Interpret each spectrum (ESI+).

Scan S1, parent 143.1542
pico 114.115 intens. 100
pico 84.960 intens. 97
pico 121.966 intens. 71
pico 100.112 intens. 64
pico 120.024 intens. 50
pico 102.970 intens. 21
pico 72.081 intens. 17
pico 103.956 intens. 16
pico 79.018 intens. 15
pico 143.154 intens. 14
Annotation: C8H19N2+; most likely C8H18N2 as [M+H]+. No structure assigned. Much of the strong signal is not assigned to this ion. Observed at 2.6 min.

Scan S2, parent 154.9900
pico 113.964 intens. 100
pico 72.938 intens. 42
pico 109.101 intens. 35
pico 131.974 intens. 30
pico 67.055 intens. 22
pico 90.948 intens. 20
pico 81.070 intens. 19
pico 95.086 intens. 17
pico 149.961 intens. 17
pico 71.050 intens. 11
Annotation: Probably not a sample metabolite as such: iron adduct ion, FeC4H7N2O+. Observed at 2.6 min.

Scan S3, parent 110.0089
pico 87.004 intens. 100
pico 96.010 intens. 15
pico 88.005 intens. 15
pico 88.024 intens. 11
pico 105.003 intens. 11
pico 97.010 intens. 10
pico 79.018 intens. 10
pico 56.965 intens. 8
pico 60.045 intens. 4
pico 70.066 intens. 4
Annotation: Probably not a sample metabolite as such: magnesium adduct ion, MgC3H4NO2+. Observed at 2.7 min.

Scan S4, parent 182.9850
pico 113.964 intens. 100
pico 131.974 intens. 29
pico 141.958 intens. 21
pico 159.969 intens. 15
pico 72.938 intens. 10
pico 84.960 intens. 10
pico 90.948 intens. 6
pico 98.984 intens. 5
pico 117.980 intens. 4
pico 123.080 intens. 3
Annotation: Reads as inorganic or metal-containing ion. Observed at 2.7 min.

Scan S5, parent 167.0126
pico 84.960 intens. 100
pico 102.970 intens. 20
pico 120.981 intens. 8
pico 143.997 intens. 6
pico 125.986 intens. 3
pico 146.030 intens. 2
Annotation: Reads as inorganic or metal-containing ion. Observed at 2.7 min.

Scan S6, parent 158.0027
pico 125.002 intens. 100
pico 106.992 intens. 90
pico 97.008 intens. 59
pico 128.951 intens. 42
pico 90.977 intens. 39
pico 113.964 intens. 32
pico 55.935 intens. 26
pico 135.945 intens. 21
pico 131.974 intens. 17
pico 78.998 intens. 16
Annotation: Formula: undetermined. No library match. Observed at 2.7 min.

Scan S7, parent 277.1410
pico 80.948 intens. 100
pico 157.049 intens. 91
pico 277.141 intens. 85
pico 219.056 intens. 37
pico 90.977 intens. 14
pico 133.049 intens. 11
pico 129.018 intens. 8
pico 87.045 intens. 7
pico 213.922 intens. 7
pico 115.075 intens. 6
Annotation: Small ions: 115.075 C6H11O2+, 87.045 C4H7O2+. Formula: undetermined. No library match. Observed at 2.7 min.

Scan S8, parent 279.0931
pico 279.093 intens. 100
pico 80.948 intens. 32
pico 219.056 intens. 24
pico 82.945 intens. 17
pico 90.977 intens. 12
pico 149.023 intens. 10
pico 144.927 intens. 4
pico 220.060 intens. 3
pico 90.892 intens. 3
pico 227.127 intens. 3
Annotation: Ion formula C18H16OP+; adduct and structure open. This scan alone may not settle the call. Observed at 2.7 min.

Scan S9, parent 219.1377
pico 177.091 intens. 100 [C11H13O2+ (loss of C3H6)]
pico 90.977 intens. 56
pico 219.138 intens. 43 [C14H19O2+ (precursor)]
pico 82.945 intens. 33
pico 164.083 intens. 22 [C10H12O2+•]
pico 178.094 intens. 14
pico 163.075 intens. 11 [C10H11O2+ (loss of C4H8)]
pico 191.106 intens. 6 [C12H15O2+ (loss of C2H4)]
pico 149.096 intens. 5 [C10H13O+ (loss of C4H6O)]
pico 135.080 intens. 5 [C9H11O+ (loss of C5H8O)]
Annotation: C14H19O2+; most likely C14H18O2 as [M+H]+. No structure assigned. Observed at 2.8 min.
Candidates for C14H18O2 [M+H]+, with the chance of each: 2,2,7,7-tetramethyl-3,6-dihydrofuro[3,2-g][1]benzofuran, CC1(C)Cc2ccc3c(c2O1)OC(C)(C)C3, p=0.37; 2,2-dimethyl-7-(2-methylprop-2-enoxy)-3H-1-benzofuran, C=C(C)COc1cccc2c1OC(C)(C)C2, p=0.16; 3,8-dimethyl-2,3,4,7,8,9-hexahydropyrano[2,3-g]chromene, CC1COc2cc3c(cc2C1)OCC(C)C3, p=0.06; none of these, p=0.41

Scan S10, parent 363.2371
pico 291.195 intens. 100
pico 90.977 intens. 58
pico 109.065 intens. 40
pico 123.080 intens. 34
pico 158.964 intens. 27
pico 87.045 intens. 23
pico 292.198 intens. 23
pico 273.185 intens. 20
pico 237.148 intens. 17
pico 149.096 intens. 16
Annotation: C18H35O7+; most likely C18H34O7 as [M+H]+. No structure assigned. Observed at 2.8 min.

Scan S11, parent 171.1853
pico 100.112 intens. 100 [C6H14N+ (loss of C4H9N)]
pico 142.146 intens. 42
pico 89.071 intens. 15
pico 148.977 intens. 14
pico 128.143 intens. 12 [C8H18N+ (loss of C2H5N)]
pico 113.107 intens. 12 [C6H13N2+ (loss of C4H10)]
pico 130.966 intens. 10
pico 171.185 intens. 8 [C10H23N2+ (precursor)]
pico 86.097 intens. 7 [C5H12N+ (loss of C5H11N)]
pico 72.081 intens. 6 [C4H10N+ (loss of C6H13N)]
Annotation: C10H23N2+; most likely C10H22N2 as [M+H]+. No structure assigned. Observed at 2.8 min.
Candidates for C10H22N2 [M+H]+, with the chance of each: N,N,N',N'-tetraethylethene-1,2-diamine, CCN(C=CN(CC)CC)CC, p=0.17; none of these, p=0.83

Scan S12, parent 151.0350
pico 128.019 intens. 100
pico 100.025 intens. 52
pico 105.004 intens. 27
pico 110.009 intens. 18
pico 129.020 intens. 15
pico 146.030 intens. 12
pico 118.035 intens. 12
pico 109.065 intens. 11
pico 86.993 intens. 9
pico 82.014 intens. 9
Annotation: Probably not a sample metabolite as such: magnesium adduct ion, MgC5H7N2O2+. Observed at 2.9 min.

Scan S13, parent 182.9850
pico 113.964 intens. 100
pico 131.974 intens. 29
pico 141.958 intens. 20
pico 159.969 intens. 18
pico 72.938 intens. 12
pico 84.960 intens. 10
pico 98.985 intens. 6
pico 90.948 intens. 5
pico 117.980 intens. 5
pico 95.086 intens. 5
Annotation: Reads as inorganic or metal-containing ion. Observed at 2.9 min.

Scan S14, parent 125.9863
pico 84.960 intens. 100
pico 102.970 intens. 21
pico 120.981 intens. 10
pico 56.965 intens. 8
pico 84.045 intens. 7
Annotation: Probably not a sample metabolite as such: calcium adduct ion, CaC3H4NO2+. Observed at 2.9 min.

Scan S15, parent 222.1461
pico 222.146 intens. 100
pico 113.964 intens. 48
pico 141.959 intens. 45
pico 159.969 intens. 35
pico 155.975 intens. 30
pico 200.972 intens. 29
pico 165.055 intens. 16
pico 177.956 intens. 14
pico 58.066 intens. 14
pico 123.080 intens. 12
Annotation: Reads as inorganic or metal-containing ion. This scan alone may not settle the call. Observed at 3.0 min.

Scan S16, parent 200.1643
pico 81.070 intens. 100 [C6H9+]
pico 95.086 intens. 99 [C7H11+]
pico 128.143 intens. 77
pico 147.117 intens. 51 [C11H15+ (loss of 2 H2O + NH3)]
pico 85.065 intens. 51 [C5H9O+]
pico 67.055 intens. 40 [C5H7+]
pico 165.127 intens. 35 [C11H17O+ (loss of H2O + NH3)]
pico 128.951 intens. 32
pico 71.050 intens. 28 [C4H7O+]
pico 69.070 intens. 23 [C5H9+]
Annotation: Ion formula C11H22NO2+; adduct and structure open. This scan alone may not settle the call. Observed at 3.0 min.

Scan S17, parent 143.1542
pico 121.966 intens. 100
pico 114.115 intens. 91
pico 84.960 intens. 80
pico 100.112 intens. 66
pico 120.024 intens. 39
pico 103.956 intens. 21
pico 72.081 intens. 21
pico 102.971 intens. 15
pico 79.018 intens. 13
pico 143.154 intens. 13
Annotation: C8H19N2+; most likely C8H18N2 as [M+H]+. No structure assigned. Much of the strong signal is not assigned to this ion. Observed at 3.0 min.

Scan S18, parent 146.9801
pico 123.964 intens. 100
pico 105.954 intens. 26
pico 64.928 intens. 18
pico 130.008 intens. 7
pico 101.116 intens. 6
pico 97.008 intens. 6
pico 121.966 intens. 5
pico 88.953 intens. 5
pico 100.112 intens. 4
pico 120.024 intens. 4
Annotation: Reads as inorganic or metal-containing ion. Observed at 3.0 min.

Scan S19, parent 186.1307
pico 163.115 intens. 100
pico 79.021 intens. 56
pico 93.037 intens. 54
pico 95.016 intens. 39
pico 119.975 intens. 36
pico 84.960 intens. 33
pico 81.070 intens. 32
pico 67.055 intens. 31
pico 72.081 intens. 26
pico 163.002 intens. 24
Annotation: Small ions: 81.070 C6H9+, 72.081 C4H10N+. Formula: undetermined. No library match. Observed at 3.0 min.

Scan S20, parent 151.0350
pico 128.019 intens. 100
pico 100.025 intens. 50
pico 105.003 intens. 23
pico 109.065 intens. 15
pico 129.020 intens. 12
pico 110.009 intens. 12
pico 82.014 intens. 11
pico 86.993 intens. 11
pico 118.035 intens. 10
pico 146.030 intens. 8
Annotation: Probably not a sample metabolite as such: magnesium adduct ion, MgC5H7N2O2+. Observed at 3.0 min.

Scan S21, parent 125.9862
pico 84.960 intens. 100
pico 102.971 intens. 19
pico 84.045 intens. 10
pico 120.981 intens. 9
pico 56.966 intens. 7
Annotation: Probably not a sample metabolite as such: calcium adduct ion, CaC3H4NO2+. Observed at 3.0 min.

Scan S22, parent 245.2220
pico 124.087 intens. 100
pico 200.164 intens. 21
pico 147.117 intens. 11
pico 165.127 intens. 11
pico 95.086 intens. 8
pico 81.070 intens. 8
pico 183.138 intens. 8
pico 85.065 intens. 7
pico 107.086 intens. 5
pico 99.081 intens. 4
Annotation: Tentative composition C13H29N2O2+. This ion alone may not settle the call. Observed at 3.1 min.

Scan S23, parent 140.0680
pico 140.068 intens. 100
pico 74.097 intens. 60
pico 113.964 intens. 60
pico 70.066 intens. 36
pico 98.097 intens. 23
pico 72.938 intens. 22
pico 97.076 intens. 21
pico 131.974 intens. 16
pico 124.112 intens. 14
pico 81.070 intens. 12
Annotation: Tentative composition C5H11NNaO2+. The call may need more than this one scan. Much of the strong signal is not assigned to this ion. Observed at 3.1 min.

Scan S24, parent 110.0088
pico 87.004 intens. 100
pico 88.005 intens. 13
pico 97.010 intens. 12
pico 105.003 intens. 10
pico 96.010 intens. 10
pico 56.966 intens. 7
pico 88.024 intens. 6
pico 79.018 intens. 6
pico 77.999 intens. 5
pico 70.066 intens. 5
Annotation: Probably not a sample metabolite as such: magnesium adduct ion, MgC3H4NO2+. Observed at 3.1 min.

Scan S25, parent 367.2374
pico 367.237 intens. 100 [C23H31N2O2+ (precursor)]
pico 254.105 intens. 78 [C15H14N2O2+•]
pico 90.977 intens. 20
pico 96.922 intens. 18
pico 267.112 intens. 17
pico 352.214 intens. 15 [C22H28N2O2+•]
pico 113.096 intens. 14 [C7H13O+]
pico 255.108 intens. 11
pico 233.113 intens. 8
pico 206.875 intens. 8
Annotation: Tentative composition C23H31N2O2+. Observed at 3.1 min.

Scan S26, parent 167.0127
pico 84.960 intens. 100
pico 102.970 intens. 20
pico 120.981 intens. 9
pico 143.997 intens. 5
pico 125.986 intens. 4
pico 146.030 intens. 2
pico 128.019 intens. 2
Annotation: Reads as inorganic or metal-containing ion. Observed at 3.1 min.

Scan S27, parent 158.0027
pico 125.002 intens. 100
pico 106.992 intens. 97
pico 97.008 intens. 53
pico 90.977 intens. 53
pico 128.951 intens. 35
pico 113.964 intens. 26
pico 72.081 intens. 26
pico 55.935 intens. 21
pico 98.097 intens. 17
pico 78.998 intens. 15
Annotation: Formula: undetermined. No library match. Observed at 3.1 min.

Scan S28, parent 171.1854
pico 100.112 intens. 100 [C6H14N+ (loss of C4H9N)]
pico 142.146 intens. 48
pico 113.107 intens. 14 [C6H13N2+ (loss of C4H10)]
pico 171.185 intens. 10 [C10H23N2+ (precursor)]
pico 128.143 intens. 9 [C8H18N+ (loss of C2H5N)]
pico 72.081 intens. 8 [C4H10N+ (loss of C6H13N)]
pico 89.071 intens. 8
pico 148.977 intens. 8
pico 101.116 intens. 6
pico 143.150 intens. 6
Annotation: C10H23N2+; most likely C10H22N2 as [M+H]+. No structure assigned. Observed at 3.2 min.
Candidates for C10H22N2 [M+H]+, with the chance of each: N,N,N',N'-tetraethylethene-1,2-diamine, CCN(C=CN(CC)CC)CC, p=0.17; none of these, p=0.83

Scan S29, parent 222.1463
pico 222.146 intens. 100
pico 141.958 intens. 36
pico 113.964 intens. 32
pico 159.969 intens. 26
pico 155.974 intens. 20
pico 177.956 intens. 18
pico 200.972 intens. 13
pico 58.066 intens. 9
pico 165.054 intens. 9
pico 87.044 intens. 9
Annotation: Reads as inorganic or metal-containing ion. This scan alone may not settle the call. Observed at 3.2 min.

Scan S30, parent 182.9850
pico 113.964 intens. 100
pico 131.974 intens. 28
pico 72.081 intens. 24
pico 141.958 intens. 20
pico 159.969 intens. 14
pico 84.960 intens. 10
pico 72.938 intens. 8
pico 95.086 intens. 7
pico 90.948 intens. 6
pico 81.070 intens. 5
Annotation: Probably not a sample metabolite as such: iron adduct ion, FeC5H7N2O2+. Observed at 3.2 min.

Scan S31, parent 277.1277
pico 157.049 intens. 100 [C7H9O4+]
pico 80.948 intens. 32
pico 133.049 intens. 15 [C5H9O4+]
pico 129.018 intens. 11 [C5H5O4+]
pico 219.057 intens. 9
pico 158.053 intens. 8
pico 105.018 intens. 7 [C3H5O4+]
pico 82.945 intens. 5
pico 90.977 intens. 5
pico 115.039 intens. 4
Annotation: [M+H]+ of C12H20O7, probably Triethyl citrate, CCOC(=O)CC(O)(CC(=O)OCC)C(=O)OCC. Observed at 3.2 min.
Candidates for C12H20O7 [M+H]+, with the chance of each: Triethyl citrate, CCOC(=O)CC(O)(CC(=O)OCC)C(=O)OCC, p=0.84; none of these, p=0.16

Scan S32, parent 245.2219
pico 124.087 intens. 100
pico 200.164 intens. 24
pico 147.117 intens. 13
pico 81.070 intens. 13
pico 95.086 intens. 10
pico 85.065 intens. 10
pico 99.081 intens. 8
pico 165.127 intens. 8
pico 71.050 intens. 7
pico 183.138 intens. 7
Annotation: Tentative composition C13H29N2O2+. This ion alone may not settle the call. Observed at 3.2 min.

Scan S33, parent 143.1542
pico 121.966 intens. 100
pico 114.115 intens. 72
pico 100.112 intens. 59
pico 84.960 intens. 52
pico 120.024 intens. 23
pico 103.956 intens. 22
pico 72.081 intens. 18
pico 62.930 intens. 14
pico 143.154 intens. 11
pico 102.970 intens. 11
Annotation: C8H19N2+; most likely C8H18N2 as [M+H]+. No structure assigned. Much of the strong signal is not assigned to this ion. Observed at 3.2 min.

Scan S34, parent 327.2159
pico 291.195 intens. 100
pico 149.096 intens. 65 [C10H13O+]
pico 123.080 intens. 49 [C8H11O+]
pico 109.065 intens. 38 [C7H9O+]
pico 292.199 intens. 28
pico 273.184 intens. 24 [C18H25O2+ (loss of 3 H2O)]
pico 80.948 intens. 14
pico 81.070 intens. 13 [C6H9+]
pico 121.101 intens. 12 [C9H13+]
pico 67.055 intens. 12 [C5H7+]
Annotation: C18H31O5+; most likely C18H30O5 as [M+H]+. No structure assigned. Observed at 3.2 min.

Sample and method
Mass spectrometer: Q Exactive
Study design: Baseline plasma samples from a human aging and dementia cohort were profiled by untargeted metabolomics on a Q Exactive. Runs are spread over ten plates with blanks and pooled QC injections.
Run type: blank
Title: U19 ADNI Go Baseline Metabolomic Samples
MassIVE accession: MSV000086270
